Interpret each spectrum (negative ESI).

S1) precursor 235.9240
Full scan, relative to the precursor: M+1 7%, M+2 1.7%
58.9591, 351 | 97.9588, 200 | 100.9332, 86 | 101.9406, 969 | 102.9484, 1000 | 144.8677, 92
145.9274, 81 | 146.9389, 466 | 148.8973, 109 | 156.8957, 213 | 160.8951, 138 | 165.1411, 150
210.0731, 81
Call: Reads as inorganic or metal-containing ion. RT 13.7 min. Energy setting: 15.

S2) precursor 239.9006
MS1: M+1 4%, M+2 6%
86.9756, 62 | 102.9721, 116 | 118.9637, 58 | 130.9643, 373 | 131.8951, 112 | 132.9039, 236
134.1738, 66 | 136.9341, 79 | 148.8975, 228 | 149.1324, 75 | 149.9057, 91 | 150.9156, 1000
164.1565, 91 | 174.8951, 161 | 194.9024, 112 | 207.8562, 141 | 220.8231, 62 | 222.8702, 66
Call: Reads as inorganic or metal-containing ion. RT 13.7 min. Energy setting: 15.

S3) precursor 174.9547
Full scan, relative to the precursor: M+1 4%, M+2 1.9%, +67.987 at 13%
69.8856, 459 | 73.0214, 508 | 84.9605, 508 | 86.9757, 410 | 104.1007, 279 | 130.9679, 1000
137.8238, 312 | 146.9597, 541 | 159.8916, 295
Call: Reads as inorganic or metal-containing ion. This scan alone may not settle the call. RT 13.6 min. Energy setting: 15.

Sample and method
Acquired on: Waters SYNAPT G2-S
